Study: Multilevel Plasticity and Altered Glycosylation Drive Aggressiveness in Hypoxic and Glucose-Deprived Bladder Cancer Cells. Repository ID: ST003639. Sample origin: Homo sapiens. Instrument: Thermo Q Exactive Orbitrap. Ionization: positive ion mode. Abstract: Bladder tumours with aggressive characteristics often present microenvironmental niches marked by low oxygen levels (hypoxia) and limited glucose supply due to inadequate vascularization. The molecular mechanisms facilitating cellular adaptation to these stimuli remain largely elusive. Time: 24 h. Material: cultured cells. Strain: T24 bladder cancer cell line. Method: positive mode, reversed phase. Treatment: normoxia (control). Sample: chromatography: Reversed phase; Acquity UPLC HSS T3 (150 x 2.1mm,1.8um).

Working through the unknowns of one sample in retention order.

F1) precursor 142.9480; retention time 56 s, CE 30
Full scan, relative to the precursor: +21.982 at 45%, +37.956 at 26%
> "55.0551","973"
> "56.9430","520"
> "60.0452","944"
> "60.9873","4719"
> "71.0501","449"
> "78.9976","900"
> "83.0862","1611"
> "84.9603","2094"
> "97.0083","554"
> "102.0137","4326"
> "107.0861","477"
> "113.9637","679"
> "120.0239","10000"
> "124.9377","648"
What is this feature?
Unassigned.

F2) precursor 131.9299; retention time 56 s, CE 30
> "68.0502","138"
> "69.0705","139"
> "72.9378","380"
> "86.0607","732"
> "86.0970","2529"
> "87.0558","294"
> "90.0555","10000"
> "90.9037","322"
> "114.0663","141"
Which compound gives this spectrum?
Unknown. The spectrum may be mixed.

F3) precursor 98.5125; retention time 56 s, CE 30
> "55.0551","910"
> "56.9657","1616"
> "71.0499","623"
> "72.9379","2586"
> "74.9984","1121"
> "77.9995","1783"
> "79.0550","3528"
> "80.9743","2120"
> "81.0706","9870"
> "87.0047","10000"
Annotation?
No confident match or formula. The spectrum may be mixed.

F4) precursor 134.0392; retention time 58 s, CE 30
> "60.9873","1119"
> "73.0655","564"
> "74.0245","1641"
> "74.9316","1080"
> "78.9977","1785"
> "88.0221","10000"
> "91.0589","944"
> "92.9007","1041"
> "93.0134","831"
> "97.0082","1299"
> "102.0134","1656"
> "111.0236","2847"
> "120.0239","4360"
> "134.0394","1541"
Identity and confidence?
Low-mass fragments fit 73.0655 C4H9O+. The spectrum may be mixed.

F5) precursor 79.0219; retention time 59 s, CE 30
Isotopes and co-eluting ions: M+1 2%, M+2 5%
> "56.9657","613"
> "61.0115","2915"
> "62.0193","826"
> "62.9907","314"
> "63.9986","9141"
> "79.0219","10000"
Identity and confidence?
Best ion formula, uncertain: C2H7OS+.
Possible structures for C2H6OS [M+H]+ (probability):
- Dimethyl sulfoxide, C[S+](C)[O-] (41%)
- 2-Mercaptoethanol, OCCS (4%)
- something else (55%)
Peaks:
- 61.0115 = C2H5S+ loss of H2O
- 79.0219 = C2H7OS+ precursor

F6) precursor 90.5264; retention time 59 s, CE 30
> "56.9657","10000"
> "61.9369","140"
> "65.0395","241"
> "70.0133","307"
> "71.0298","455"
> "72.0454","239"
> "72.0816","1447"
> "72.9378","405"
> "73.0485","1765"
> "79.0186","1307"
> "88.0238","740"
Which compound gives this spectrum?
No confident match or formula.

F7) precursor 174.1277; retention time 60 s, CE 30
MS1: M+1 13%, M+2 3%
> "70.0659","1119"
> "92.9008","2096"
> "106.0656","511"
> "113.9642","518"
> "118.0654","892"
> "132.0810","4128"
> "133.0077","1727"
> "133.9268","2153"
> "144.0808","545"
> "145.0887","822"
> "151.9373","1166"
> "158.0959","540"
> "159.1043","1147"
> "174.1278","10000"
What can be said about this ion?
Composition C12H16N+; not identified further.

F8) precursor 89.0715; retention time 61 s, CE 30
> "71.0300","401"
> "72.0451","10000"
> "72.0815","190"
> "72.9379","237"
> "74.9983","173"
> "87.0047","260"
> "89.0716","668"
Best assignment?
Likely formula C3H8N2O ([M+H]+, ion C3H9N2O+). The spectrum may be mixed.
Possible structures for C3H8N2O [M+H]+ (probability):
- 1,1-Dimethylurea, CN(C)C(N)=O (7%)
- beta-alaninamide, NCCC(N)=O (7%)
- something else (86%)
Peaks:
- 72.0451 = C3H6NO+ loss of NH3
- 89.0716 = C3H9N2O+ precursor

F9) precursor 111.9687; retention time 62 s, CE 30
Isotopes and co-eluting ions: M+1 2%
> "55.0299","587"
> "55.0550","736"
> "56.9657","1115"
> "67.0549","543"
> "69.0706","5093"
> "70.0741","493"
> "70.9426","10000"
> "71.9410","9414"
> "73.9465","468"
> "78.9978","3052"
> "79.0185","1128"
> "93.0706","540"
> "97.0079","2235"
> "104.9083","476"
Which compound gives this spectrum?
No annotation.

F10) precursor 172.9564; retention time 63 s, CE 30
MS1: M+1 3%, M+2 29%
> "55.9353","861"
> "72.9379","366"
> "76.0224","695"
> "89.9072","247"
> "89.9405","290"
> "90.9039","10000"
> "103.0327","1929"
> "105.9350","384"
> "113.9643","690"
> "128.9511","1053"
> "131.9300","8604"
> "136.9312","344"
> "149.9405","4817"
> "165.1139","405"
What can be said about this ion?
Likely inorganic or metal-containing ion.

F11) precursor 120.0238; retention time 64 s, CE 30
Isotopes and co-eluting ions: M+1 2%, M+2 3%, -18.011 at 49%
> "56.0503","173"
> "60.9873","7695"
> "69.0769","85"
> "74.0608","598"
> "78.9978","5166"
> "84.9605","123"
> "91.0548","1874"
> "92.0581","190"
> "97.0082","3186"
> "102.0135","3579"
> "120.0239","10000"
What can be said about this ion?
Losses from the precursor: H2O to 102.0135.

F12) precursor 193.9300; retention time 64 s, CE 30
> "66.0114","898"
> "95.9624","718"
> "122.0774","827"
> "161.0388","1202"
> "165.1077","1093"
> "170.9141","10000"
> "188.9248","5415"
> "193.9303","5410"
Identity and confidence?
Likely inorganic or metal-containing ion. A better scan would help confirm this.

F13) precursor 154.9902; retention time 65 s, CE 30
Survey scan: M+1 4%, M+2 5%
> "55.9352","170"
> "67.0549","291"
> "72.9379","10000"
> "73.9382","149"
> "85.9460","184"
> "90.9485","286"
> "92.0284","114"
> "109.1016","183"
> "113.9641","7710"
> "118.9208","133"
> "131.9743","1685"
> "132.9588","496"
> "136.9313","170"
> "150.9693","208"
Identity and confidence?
Likely inorganic or metal-containing ion.

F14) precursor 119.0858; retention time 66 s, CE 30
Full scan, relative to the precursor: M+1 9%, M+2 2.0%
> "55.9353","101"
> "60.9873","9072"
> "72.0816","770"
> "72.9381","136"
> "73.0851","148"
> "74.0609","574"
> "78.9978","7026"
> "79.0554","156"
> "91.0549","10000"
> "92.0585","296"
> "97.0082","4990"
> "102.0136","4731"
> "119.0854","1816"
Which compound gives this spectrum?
Losses from the precursor: C2H4 to 91.0549. Low-mass fragments fit 91.0549 C7H7+. Commonly read as 91.0549 (benzyl or tropylium), though other structures fit.

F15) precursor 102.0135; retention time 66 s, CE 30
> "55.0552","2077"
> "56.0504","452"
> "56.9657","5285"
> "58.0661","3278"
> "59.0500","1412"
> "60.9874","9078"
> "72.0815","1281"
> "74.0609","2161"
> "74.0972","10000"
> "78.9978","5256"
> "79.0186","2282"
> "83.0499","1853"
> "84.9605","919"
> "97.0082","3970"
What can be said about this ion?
Unknown. The spectrum may be mixed.

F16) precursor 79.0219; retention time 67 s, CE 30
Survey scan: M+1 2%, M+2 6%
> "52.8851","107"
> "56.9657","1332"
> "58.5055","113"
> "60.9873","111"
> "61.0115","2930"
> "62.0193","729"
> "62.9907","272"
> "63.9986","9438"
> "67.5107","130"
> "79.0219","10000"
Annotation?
Best ion formula, uncertain: C2H7OS+.
Possible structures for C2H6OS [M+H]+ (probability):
- Dimethyl sulfoxide, C[S+](C)[O-] (41%)
- 2-Mercaptoethanol, OCCS (4%)
- something else (55%)
Peaks:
- 61.0115 = C2H5S+ loss of H2O
- 79.0219 = C2H7OS+ precursor

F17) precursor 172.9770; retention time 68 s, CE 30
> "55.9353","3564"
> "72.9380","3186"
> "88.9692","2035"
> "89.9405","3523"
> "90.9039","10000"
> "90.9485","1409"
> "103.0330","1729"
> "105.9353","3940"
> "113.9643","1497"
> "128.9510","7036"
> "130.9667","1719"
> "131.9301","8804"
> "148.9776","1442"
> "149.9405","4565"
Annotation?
Likely inorganic or metal-containing ion. The spectrum may be mixed.

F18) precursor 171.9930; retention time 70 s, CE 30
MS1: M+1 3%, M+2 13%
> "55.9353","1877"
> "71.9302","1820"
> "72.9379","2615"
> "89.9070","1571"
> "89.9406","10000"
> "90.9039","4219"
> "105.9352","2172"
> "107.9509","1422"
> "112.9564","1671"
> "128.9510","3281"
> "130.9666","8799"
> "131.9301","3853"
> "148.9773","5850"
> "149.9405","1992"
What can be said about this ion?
Likely inorganic or metal-containing ion.

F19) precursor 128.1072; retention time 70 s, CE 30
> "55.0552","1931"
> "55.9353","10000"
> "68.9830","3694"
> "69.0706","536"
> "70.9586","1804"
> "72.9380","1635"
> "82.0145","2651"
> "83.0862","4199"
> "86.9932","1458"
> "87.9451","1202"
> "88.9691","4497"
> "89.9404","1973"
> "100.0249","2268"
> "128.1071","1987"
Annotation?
Best ion formula, uncertain: C7H14NO+. A better scan would help confirm this. Some main peaks are unassigned, so the spectrum may be mixed. The spectrum may be mixed.

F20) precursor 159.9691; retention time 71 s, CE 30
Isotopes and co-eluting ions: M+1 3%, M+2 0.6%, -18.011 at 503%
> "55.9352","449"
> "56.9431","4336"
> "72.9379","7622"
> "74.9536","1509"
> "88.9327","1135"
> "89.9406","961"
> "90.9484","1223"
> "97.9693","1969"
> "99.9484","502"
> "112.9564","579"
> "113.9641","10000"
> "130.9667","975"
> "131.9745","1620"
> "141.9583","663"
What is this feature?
Likely inorganic or metal-containing ion.

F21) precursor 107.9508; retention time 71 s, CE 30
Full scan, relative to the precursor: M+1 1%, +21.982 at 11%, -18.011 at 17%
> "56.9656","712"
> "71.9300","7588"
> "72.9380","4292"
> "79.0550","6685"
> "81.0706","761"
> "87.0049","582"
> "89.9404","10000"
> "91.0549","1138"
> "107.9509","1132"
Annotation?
Reads as iron adduct ion (FeH4O3+).

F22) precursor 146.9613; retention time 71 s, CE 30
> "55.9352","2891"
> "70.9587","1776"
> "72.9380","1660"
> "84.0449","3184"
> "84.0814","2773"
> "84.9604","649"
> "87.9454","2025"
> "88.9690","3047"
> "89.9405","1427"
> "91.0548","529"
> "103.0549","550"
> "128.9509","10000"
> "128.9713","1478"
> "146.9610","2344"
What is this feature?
Likely inorganic or metal-containing ion. The spectrum may be mixed.

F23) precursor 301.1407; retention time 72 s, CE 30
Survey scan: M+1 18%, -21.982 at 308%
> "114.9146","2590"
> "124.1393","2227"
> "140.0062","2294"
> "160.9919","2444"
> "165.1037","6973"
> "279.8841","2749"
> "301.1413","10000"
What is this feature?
Best ion formula, uncertain: C16H22NaO4+. A better scan would help confirm this. Some main peaks are unassigned, so the spectrum may be mixed.

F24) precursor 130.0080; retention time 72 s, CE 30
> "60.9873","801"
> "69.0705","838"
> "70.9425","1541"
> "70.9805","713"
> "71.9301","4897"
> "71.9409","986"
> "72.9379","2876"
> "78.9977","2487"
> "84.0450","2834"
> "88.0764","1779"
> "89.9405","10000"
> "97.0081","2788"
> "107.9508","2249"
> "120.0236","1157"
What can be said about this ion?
Likely inorganic or metal-containing ion. The spectrum may be mixed.

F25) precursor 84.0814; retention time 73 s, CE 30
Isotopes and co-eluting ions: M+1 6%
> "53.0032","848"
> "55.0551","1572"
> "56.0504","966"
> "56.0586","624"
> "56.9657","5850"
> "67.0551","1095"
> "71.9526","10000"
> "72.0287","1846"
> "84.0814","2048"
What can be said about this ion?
Losses from the precursor: NH3 to 67.0551. Low-mass fragments fit 67.0551 C5H7+.

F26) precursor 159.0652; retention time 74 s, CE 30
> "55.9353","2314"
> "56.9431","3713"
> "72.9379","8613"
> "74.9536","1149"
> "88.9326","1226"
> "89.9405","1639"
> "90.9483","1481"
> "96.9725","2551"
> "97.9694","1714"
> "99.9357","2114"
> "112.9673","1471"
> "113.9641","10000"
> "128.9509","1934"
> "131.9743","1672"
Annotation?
Likely inorganic or metal-containing ion. A better scan would help confirm this. The spectrum may be mixed.

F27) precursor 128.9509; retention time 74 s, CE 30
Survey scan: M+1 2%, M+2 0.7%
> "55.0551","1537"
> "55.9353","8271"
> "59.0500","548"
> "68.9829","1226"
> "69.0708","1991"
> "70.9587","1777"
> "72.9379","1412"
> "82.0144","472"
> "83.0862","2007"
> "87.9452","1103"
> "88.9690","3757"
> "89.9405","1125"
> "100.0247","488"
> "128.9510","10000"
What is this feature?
Reads as iron adduct ion (FeC2H3NO2+).

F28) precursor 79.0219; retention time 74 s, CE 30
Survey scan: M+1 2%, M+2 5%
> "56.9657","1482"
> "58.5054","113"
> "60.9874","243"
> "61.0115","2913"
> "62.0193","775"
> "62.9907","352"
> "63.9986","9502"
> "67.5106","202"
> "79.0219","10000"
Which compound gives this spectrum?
Best ion formula, uncertain: C2H7OS+.
Possible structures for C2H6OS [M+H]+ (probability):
- Dimethyl sulfoxide, C[S+](C)[O-] (41%)
- 2-Mercaptoethanol, OCCS (4%)
- something else (55%)
Peaks:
- 61.0115 = C2H5S+ loss of H2O
- 79.0219 = C2H7OS+ precursor

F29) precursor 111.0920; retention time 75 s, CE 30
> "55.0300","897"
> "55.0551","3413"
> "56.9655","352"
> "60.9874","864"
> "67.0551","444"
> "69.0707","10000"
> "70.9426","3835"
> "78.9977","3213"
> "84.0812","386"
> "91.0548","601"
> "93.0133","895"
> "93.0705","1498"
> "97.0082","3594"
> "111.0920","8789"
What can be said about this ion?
Low-mass fragments fit 69.0707 C5H9+, 55.0551 C4H7+. The spectrum may be mixed.
